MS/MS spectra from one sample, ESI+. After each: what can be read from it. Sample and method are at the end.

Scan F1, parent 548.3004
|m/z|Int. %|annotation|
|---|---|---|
|531.2727|100.00|C33H39O6+ (loss of NH3)|
|119.0858|38.72|C9H11+|
|548.3002|21.01|precursor|
|263.1278|14.55|C15H19O4+|
|397.2011|13.77|C24H29O5+|
|133.0648|9.78|C9H9O+|
|411.1802|7.43|C24H27O6+|
|307.1173|4.82|C16H19O6+|
|377.3270|2.41||
|235.1478|2.39||
|195.1233|2.06||
C33H42NO6+; most likely C33H38O6 as [M+NH4]+. No structure assigned. Observed at 132 s.

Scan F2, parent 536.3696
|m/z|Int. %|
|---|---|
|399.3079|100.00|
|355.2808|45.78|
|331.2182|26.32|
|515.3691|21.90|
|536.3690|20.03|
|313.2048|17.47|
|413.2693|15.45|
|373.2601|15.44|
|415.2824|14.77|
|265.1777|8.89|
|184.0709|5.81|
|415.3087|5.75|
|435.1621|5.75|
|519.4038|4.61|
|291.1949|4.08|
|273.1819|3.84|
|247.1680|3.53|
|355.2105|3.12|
Candidate ion formulas, none certain: C29H50N3O6+ 0.10. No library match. Observed at 135 s.

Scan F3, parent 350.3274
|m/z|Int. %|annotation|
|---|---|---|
|151.0956|100.00|C6H15O4+|
|333.2982|11.82|C19H41O4+ (loss of NH3)|
|89.0605|10.94||
|133.0857|10.25||
|350.3263|4.50|precursor|
[M+NH4]+ of C19H40O4; a weak lead is 2-[2-(2-tridecoxyethoxy)ethoxy]ethanol, CCCCCCCCCCCCCOCCOCCOCCO or something close to it. Likely class: Organooxygen compounds. Observed at 139 s.
Candidates for C19H40O4 [M+NH4]+, with the chance of each: 0.51 2-[2-(2-tridecoxyethoxy)ethoxy]ethanol, CCCCCCCCCCCCCOCCOCCOCCO; 0.49 none of these

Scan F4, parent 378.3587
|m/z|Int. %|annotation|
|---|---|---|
|151.0959|100.00|C6H15O4+|
|333.2997|15.01|C19H41O4+ (loss of C2H7N)|
|378.3534|14.17|precursor|
|350.3267|12.40||
|133.0835|8.04||
|149.0197|4.74||
|274.9778|4.03||
|292.9860|3.21||
|195.1214|2.04||
C21H48NO4+; most likely C21H44O4 as [M+NH4]+. No structure assigned. Observed at 139 s.
Candidates for C21H44O4 [M+NH4]+, with the chance of each: 0.42 2-[2-(2-pentadecoxyethoxy)ethoxy]ethanol, CCCCCCCCCCCCCCCOCCOCCOCCO; 0.58 none of these

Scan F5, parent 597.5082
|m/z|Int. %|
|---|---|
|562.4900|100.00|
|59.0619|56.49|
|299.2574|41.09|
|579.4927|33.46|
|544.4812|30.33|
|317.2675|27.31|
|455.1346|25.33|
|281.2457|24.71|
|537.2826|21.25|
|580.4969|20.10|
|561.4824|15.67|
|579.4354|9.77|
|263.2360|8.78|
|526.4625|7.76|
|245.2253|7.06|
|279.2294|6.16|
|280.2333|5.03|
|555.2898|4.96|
Tentative composition C36H69O6+. This ion alone may not settle the call. Observed at 175 s.

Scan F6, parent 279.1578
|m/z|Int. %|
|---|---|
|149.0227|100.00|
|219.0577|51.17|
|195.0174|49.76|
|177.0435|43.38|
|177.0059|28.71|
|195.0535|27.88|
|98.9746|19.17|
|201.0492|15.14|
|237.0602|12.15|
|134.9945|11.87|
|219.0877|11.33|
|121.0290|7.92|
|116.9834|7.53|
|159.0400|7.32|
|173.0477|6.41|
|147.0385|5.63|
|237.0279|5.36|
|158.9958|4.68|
C16H23O4+; most likely C16H22O4 as [M+H]+. No structure assigned. Some main peaks are unassigned, so the spectrum may be mixed. Observed at 178 s.

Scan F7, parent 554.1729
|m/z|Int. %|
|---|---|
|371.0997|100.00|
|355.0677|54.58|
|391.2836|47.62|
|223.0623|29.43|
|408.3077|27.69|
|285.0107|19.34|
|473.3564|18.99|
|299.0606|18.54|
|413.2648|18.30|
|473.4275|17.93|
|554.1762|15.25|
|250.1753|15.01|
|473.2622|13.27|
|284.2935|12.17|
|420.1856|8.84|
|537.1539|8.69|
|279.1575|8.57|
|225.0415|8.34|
[M+Na]+ of C26H30FN3O6S; probably Aseripide, CC(C(=O)O)c1cccc(NC(=O)NCC(=O)N2C(C(=O)OC(C)(C)C)CSC2c2ccccc2F)c1 or a near isomer. Likely class: Carboxylic acids and derivatives. Observed at 185 s.
Candidates for C26H30FN3O6S [M+Na]+, with the chance of each: 0.82 Aseripide, CC(C(=O)O)c1cccc(NC(=O)NCC(=O)N2C(C(=O)OC(C)(C)C)CSC2c2ccccc2F)c1; 0.18 none of these

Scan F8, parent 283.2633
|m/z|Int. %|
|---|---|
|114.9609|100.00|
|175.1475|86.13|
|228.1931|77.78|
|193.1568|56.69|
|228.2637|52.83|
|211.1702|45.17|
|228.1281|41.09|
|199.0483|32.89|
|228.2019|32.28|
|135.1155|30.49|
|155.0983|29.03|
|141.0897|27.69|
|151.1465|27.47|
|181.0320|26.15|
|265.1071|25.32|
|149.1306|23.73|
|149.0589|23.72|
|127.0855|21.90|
No confident formula. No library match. Observed at 186 s.

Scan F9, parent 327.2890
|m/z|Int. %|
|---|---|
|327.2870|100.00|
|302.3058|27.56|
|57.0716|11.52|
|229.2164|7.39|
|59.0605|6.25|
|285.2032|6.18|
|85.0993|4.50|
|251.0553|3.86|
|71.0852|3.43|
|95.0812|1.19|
Tentative composition C20H39O3+. A better scan would help confirm this. Observed at 188 s.

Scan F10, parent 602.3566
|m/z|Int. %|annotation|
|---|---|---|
|413.2643|100.00|C24H38NaO4+|
|602.3538|94.87|precursor|
|599.4626|67.09||
|219.1732|28.54|C15H23O+|
|220.1767|27.95||
|599.4022|17.10||
|341.2350|12.32|C22H31NO2+•|
|221.1804|11.05||
|359.2485|10.00|C25H31N2+|
|391.2841|7.71|C24H39O4+|
|301.1391|4.40||
|401.2959|3.94||
|383.2784|3.93||
|279.1603|3.78||
|369.2863|3.70||
|166.0210|3.38||
|443.3328|3.29||
|443.3036|2.87||
Tentative composition C34H49N3NaO5+. This ion alone may not settle the call. Observed at 192 s.

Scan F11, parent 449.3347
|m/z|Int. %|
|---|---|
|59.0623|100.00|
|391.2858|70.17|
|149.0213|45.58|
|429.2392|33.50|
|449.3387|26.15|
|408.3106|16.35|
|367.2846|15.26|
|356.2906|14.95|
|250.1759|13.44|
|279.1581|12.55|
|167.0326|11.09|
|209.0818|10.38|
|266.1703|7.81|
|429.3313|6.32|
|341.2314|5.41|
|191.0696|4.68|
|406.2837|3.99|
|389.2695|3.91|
Tentative composition C26H45N2O4+. This ion alone may not settle the call. Some main peaks are unassigned, so the spectrum may be mixed. Observed at 194 s.

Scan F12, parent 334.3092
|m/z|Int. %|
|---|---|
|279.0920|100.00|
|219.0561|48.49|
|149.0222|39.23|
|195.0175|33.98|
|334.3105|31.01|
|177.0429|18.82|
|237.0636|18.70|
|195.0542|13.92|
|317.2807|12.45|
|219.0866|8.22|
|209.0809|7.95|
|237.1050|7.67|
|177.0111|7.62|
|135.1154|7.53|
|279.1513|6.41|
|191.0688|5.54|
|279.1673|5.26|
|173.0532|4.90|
The ion is C22H40NO+. A better scan would help confirm this. Some main peaks are unassigned, so the spectrum may be mixed. Observed at 205 s.

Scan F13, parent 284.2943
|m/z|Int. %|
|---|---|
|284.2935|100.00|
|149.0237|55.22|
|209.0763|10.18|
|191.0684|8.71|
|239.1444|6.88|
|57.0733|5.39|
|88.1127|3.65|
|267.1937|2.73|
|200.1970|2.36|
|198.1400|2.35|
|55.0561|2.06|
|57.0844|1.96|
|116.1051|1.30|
Tentative composition C18H38NO+. Observed at 209 s.

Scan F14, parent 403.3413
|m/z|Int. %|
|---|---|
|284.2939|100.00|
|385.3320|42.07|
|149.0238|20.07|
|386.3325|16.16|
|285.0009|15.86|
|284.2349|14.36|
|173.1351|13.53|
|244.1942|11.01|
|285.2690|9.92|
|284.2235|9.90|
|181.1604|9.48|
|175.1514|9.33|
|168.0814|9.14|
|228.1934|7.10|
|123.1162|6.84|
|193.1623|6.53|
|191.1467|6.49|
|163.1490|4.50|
Tentative composition C23H47O5+. A better scan would help confirm this. Observed at 210 s.

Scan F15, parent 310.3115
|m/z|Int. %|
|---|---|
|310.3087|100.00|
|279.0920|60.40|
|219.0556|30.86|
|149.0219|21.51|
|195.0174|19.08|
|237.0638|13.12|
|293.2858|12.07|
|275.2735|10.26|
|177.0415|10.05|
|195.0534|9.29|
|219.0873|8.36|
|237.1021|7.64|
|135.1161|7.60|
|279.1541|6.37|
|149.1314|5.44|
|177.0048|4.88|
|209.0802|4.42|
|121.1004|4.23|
Tentative composition C20H40NO+. Some main peaks are unassigned, so the spectrum may be mixed. Observed at 217 s.

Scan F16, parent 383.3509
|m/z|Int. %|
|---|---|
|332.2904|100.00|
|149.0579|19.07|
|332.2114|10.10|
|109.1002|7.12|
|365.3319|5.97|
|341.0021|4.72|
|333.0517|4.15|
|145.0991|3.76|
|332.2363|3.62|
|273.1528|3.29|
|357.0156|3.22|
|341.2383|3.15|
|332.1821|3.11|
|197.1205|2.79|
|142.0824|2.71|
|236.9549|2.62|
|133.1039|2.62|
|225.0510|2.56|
Tentative composition C24H47O3+. A better scan would help confirm this. Observed at 220 s.

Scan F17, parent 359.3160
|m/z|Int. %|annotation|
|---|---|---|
|341.3064|100.00|C21H41O3+ (loss of H2O)|
|298.3126|45.26||
|359.3120|22.68|precursor|
|57.0705|15.25|C4H9+|
|123.1159|7.59|C9H15+|
|57.0839|6.89||
|298.3311|5.91||
|95.0868|5.00||
|71.0834|4.80||
|109.1134|4.76||
|345.3346|4.24||
|249.2563|3.60||
|165.0657|2.93||
|71.0919|2.88||
|71.1019|2.88||
A weak lead: MG 18:0, C21H42O4, [M+H]+. Observed at 222 s.

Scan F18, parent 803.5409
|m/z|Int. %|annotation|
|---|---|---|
|413.2651|100.00|C24H38NaO4+|
|391.2829|77.44||
|381.2965|34.45|C21H42NaO4+|
|803.5384|26.76|precursor|
|149.0231|10.68|C8H5O3+|
|798.5822|8.28||
|279.1574|6.56||
|457.2839|5.24||
|167.0327|4.53|C8H7O4+|
|780.5482|3.23||
|423.3447|2.72||
|457.3515|2.34||
|341.2339|2.31||
|341.3028|2.09||
Tentative composition C48H76NaO8+. Likely class: Benzene and substituted derivatives. Observed at 223 s.

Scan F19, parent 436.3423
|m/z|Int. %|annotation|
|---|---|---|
|149.0226|100.00|C8H5O3+|
|391.2833|56.79|C24H39O4+ (loss of C2H7N)|
|436.3405|47.63|precursor|
|167.0329|16.81|C8H7O4+|
|279.1582|13.34|C16H23O4+|
|209.0807|6.98|C11H13O4+|
|191.0710|5.04|C11H11O3+|
|71.0866|2.46||
|394.2975|2.45||
|394.3744|2.11||
|150.0254|2.09||
|261.1481|2.09||
C26H46NO4+; most likely C26H42O4 as [M+NH4]+. No structure assigned. Likely class: Benzene and substituted derivatives. A better scan would help confirm this. Observed at 235 s.

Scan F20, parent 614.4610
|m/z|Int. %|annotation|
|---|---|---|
|391.2826|100.00||
|436.3416|98.00|C26H46NO4+|
|614.4628|63.04|precursor|
|177.0903|50.39|C11H13O2+|
|149.0227|23.88|C8H5O3+|
|279.1582|19.10|C16H23O4+|
|492.3990|18.14||
|209.0786|10.31||
|167.0329|10.17|C8H7O4+|
|475.2958|9.67||
|363.1718|9.20||
|394.2713|5.87||
|191.0680|5.83||
|415.2332|5.22|C21H35O8+|
|133.0659|5.16||
|391.3108|4.56||
|251.0442|4.55||
|419.2344|3.74||
Tentative composition C34H64NO8+. Observed at 236 s.

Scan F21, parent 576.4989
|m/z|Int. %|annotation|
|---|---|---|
|279.2305|100.00|C18H31O2+|
|559.4703|83.98|C36H63O4+ (loss of NH3)|
|576.4946|82.62|precursor|
|538.4198|79.54||
|541.4590|10.31|C36H61O3+ (loss of H2O + NH3)|
|531.2686|6.79||
|523.4484|5.62|C36H59O2+ (loss of 2 H2O + NH3)|
|447.3516|5.34||
|137.1318|5.06|C10H17+|
|209.1527|4.71|C13H21O2+|
|184.0725|4.57||
|223.1686|3.31||
|243.2097|3.03||
|195.1369|2.94||
|261.2203|2.87||
|173.1298|2.53||
|119.0853|2.48||
|149.1319|2.39||
Tentative composition C36H66NO4+. Observed at 237 s.
Candidates for C36H62O4 [M+NH4]+, with the chance of each: 0.08 13,14-dipentylhexacosa-9,11,15,17-tetraenedioic acid, CCCCCC(C=CC=CCCCCCCCC(=O)O)C(C=CC=CCCCCCCCC(=O)O)CCCCC; 0.05 FAHFA 18:2/18:2, CCCCCC=CCC=CCCCCCCCC(=O)OC(C=CCC=CCCCCC)CCCCCCC(=O)O; 0.87 none of these

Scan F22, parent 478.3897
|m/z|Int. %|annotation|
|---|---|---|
|88.1128|100.00|C5H14N+|
|413.2645|38.01||
|478.3864|34.59|precursor|
|438.3467|2.25||
|393.2887|2.19||
Tentative composition C29H52NO4+. A better scan would help confirm this. Observed at 241 s.

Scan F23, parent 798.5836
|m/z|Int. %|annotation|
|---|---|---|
|391.2832|100.00|C24H39O4+|
|430.3880|20.52|C25H52NO4+|
|149.0225|18.68|C8H5O3+|
|780.5508|13.95|C48H76O8+•|
|279.1588|8.22|C16H23O4+|
|167.0332|6.90|C8H7O4+|
|312.3256|5.00|C20H42NO+|
|184.0726|4.87||
|297.2776|3.85||
Tentative composition C48H80NO8+. This ion alone may not settle the call. Observed at 244 s.

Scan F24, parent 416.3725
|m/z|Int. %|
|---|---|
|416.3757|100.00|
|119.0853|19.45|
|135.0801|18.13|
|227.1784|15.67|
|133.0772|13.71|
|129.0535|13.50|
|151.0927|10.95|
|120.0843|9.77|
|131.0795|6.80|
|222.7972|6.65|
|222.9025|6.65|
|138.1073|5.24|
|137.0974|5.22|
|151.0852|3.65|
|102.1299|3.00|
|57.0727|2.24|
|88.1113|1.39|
Fragments with one fitting formula: 119.0853 C9H11+, 88.1113 C5H14N+. Candidate ion formulas, none certain: C24H50NO4+ 0.48. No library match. Observed at 255 s.

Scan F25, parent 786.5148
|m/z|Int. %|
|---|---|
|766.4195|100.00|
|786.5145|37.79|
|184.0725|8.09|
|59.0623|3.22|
Tentative composition C46H68N5O6+. This ion alone may not settle the call. Some main peaks are unassigned, so the spectrum may be mixed. Observed at 259 s.

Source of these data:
Sample origin: Homo sapiens
Study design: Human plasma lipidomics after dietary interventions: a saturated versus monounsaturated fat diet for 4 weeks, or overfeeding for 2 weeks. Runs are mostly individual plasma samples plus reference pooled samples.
Material: plasma
Dataset: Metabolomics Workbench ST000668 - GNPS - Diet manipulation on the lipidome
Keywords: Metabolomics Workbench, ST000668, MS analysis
